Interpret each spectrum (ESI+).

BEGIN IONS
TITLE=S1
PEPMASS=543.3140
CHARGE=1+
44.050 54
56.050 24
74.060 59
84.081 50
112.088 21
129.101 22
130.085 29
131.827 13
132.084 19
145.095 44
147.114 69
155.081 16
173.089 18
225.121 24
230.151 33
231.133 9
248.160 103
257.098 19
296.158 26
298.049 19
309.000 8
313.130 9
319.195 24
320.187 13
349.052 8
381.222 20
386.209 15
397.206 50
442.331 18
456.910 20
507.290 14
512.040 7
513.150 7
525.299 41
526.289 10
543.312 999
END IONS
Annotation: Precursor loses 2 H2O to 507.290. Low-mass fragments fit 84.081 C5H10N+, 74.060 C3H8NO+, 56.050 C3H6N+, 44.050 C2H6N+. No confident formula. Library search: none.

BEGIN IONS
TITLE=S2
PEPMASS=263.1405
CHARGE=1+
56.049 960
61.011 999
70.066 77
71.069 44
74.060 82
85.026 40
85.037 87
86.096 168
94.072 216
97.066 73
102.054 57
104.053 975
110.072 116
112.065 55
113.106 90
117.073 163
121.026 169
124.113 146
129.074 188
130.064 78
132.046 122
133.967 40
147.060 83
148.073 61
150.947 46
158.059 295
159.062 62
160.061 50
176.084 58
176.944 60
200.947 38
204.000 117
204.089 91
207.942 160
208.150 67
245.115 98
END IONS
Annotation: Low-mass fragments fit 124.113 C8H14N+, 113.106 C6H13N2+, 86.096 C5H12N+, 74.060 C3H8NO+, 56.049 C3H6N+. No confident formula. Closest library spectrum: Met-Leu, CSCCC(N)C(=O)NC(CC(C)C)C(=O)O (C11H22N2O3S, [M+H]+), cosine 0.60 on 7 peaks; too weak to name it.

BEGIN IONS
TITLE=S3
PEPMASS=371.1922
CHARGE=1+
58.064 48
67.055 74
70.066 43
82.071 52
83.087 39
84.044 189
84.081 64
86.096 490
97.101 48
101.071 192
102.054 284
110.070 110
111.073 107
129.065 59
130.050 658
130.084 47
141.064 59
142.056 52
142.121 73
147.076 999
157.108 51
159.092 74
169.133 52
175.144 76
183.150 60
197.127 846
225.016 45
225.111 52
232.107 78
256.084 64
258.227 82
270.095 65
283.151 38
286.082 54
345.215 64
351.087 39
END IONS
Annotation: Likely formula C16H26N4O6 ([M+H]+, ion C16H27N4O6+).
Candidates for C16H26N4O6 [M+H]+, with the chance of each: CC(C)CC(NC(=O)C1CCC(=O)N1)C(=O)NC(CCC(N)=O)C(=O)O (in silico) (0.07) | CCC(C)C(NC(=O)C1CCC(=O)N1)C(=O)NC(CCC(N)=O)C(=O)O (in silico) (0.05) | other (0.88)

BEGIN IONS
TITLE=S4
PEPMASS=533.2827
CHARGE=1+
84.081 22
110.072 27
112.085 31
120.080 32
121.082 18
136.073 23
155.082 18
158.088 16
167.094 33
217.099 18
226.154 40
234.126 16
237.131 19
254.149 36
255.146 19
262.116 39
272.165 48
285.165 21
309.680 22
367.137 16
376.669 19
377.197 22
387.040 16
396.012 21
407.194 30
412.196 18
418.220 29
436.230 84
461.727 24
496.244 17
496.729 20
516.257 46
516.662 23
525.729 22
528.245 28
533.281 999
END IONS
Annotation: Precursor loses NH3 to 516.257. Low-mass fragments fit 120.080 C8H10N+, 84.081 C5H10N+. Ranked ion formulas (unconfirmed): C23H41N4O10+ (score 0.11, explains 74%). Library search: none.

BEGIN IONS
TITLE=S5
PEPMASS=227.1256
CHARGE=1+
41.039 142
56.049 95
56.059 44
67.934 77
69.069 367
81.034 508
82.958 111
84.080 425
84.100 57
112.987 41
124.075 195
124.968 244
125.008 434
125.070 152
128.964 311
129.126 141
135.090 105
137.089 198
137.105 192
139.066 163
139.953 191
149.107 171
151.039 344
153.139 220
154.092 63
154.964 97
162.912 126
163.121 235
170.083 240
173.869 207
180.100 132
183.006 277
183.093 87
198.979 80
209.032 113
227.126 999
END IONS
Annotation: Low-mass fragments fit 153.139 C9H17N2+, 84.080 C5H10N+, 69.069 C5H9+, 56.049 C3H6N+, 41.039 C3H5+. No confident formula. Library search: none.

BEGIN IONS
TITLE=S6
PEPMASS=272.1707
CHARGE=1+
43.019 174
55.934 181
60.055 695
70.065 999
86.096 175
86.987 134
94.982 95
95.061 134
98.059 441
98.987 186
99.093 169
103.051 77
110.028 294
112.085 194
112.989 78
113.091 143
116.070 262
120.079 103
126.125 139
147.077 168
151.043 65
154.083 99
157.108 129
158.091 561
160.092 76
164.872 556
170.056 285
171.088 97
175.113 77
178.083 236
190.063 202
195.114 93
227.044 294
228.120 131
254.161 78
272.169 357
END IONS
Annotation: Likely formula C11H21N5O3 ([M+H]+, ion C11H22N5O3+). Class: Carboxylic acids and derivatives. This scan alone may not settle the call.
Candidates for C11H21N5O3 [M+H]+, with the chance of each: NC(N)=NCCCC(N)C(=O)N1CCCC1C(=O)O (0.36) | Prolylarginine, N=C(N)NCCCC(NC(=O)C1CCCN1)C(=O)O (0.06) | other (0.58)

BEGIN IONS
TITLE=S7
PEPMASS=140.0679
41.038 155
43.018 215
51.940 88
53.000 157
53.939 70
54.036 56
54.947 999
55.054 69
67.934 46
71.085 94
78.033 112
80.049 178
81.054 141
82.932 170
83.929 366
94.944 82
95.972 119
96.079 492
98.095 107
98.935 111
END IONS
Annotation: Tentative composition C5H11NNaO2+. The call may need more than this one scan. Some main peaks are unassigned, so the spectrum may be mixed.

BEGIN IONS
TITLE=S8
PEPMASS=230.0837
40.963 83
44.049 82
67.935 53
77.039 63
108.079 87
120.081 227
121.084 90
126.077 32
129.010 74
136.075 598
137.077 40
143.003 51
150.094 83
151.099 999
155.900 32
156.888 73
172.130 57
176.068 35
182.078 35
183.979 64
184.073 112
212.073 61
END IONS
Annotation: Likely formula C10H15NO3S ([M+H]+, ion C10H16NO3S+).

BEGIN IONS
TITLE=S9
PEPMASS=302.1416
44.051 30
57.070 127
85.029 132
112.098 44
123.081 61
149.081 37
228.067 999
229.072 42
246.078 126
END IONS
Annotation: Precursor loses C4H8 to 246.078. [M+H]+ of C14H23NO4S; a weak lead is Sulfonterol, CC(C)(C)NCC(O)c1ccc(O)c(CS(C)(=O)=O)c1 or something close to it.
Candidates for C14H23NO4S [M+H]+, with the chance of each: Sulfonterol, CC(C)(C)NCC(O)c1ccc(O)c(CS(C)(=O)=O)c1 (0.46) | CC(NC(C)(C)C)C(O)c1ccc(O)c(S(C)(=O)=O)c1 (in silico) (0.06) | other (0.48)

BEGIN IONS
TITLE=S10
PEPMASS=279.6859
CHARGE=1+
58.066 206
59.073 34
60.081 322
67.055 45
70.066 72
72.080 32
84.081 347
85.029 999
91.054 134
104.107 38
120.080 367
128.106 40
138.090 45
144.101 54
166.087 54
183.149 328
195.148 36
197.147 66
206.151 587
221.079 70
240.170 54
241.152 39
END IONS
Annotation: Low-mass fragments fit 70.066 C4H8N+, 60.081 C3H10N+, 58.066 C3H8N+. No confident formula. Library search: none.

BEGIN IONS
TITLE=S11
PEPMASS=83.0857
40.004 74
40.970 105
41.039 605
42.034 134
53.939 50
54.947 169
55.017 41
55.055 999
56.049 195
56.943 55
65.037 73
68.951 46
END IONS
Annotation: Precursor loses C2H4 to 55.055, C3H6 to 41.039. The ion is C6H11+. This scan alone may not settle the call.
Candidates for C6H12O [M+H-H2O]+, with the chance of each: 3-Hexen-1-ol, CCC=CCCO (0.07) | 1-hexen-3-ol, C=CC(O)CCC (0.05) | 1-Methylcyclopentanol, CC1(O)CCCC1 (0.04) | Cyclohexanol, OC1CCCCC1 (0.03) | 3-Methyl-1-penten-3-ol, C=CC(C)(O)CC (0.03) | other (0.78)

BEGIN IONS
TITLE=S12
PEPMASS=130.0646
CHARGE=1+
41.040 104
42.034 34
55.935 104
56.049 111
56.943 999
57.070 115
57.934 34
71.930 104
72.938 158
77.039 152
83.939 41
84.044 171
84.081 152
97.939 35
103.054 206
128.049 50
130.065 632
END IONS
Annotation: Precursor loses HCN to 103.054. Low-mass fragments fit 103.054 C8H7+, 77.039 C6H5+, 57.070 C4H9+, 56.049 C3H6N+, 41.040 C3H5+. No confident formula. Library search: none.

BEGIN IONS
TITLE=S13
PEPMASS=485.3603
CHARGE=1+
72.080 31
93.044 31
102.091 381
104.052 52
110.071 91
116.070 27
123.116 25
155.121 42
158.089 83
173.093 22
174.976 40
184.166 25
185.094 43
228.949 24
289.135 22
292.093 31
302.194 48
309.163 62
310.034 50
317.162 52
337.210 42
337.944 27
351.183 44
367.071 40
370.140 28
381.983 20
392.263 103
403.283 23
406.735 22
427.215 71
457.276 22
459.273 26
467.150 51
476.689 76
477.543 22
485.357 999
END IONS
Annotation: Low-mass fragments fit 123.116 C9H15+, 116.070 C5H10NO2+, 72.080 C4H10N+. No confident formula. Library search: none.

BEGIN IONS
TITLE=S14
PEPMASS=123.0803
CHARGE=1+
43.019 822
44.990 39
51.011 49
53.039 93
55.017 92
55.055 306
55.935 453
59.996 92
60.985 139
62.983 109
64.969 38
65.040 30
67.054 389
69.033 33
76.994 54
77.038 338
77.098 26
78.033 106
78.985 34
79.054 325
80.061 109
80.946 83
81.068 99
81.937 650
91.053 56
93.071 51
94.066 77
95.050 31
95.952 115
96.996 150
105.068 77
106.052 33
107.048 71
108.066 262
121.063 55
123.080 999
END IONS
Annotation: Precursor loses C2H6O to 77.038, C5H8 to 55.017. Likely formula C8H10O ([M+H]+, ion C8H11O+).

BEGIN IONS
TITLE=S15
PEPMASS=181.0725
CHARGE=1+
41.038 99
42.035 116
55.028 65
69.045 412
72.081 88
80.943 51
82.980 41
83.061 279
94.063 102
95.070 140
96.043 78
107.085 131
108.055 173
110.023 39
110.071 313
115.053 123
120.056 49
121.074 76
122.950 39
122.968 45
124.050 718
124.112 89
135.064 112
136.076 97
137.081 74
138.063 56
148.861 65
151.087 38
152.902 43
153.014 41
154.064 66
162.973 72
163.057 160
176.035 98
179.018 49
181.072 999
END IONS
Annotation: Tentatively Theobromine, Cn1cnc2c1c(=O)[nH]c(=O)n2C (C7H8N4O2, [M+H]+).
Candidates for C7H8N4O2 [M+H]+, with the chance of each: Theobromine, Cn1cnc2c1c(=O)[nH]c(=O)n2C (0.56) | Theophylline, Cn1c(=O)c2[nH]cnc2n(C)c1=O (0.11) | other (0.33)

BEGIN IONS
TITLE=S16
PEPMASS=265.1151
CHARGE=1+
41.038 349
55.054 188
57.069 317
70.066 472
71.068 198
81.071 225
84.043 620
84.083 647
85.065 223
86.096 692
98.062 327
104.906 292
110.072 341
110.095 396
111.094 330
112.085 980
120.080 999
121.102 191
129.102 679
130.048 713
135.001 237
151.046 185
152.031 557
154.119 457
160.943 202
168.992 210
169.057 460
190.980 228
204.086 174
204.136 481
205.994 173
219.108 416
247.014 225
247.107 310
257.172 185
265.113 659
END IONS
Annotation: Precursor loses CH2O2 to 219.108. Low-mass fragments fit 120.080 C8H10N+, 86.096 C5H12N+, 57.069 C4H9+, 55.054 C4H7+, 41.038 C3H5+. No confident formula. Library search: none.

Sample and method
Organism or sample type: Homo sapiens
Mass spectrometer: 6545 Q-TOF LC/MS
Title: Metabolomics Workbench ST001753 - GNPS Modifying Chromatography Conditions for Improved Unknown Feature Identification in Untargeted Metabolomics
Keywords: GNPS
